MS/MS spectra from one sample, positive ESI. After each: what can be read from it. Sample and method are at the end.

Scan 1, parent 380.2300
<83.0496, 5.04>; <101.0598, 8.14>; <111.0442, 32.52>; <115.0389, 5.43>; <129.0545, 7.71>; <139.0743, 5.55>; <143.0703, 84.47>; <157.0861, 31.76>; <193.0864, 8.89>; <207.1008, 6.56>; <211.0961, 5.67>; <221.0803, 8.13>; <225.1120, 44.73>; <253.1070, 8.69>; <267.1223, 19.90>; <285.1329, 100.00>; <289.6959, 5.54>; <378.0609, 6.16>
Small ions: 157.0861 C8H13O3+, 115.0389 C5H7O3+, 111.0442 C6H7O2+, 101.0598 C5H9O2+, 83.0496 C5H7O+. Eluted at 9.7 min.

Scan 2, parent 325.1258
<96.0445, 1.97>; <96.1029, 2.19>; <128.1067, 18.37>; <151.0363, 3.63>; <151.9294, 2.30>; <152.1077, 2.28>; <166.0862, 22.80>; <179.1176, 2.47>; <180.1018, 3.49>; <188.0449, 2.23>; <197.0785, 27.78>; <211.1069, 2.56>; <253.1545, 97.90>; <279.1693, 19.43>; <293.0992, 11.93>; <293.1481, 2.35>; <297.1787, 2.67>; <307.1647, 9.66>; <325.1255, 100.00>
The ion is C14H22NaO7+. This scan alone may not settle the call. Eluted at 9.8 min.

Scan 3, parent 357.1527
<90.9766, 8.69>; <136.1480, 1.35>; <164.0505, 1.44>; <164.0706, 18.03>; <183.0629, 38.23> [C7H12NaO4+]; <197.0778, 23.94> [C8H14NaO4+]; <198.1122, 6.26>; <214.0857, 2.39>; <220.9348, 3.05>; <222.2294, 1.48>; <267.0632, 2.64>; <293.1002, 1.65>; <325.1255, 30.25> [C14H22NaO7+]; <357.1520, 100.00> [C15H26NaO8+ (precursor)]
Likely formula C15H26O8 ([M+Na]+, ion C15H26NaO8+). This scan alone may not settle the call. Eluted at 9.7 min.

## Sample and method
Species: Serratia plymuthica
Mass spectrometer: Q-Exactive
Preparation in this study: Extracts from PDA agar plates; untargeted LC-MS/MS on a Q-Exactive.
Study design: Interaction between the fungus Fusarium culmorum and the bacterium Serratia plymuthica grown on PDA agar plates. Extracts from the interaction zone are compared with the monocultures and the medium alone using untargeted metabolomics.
Treatment: monoculture
Medium: PDA agar
Dataset: Fusarium - Serratia Interaction
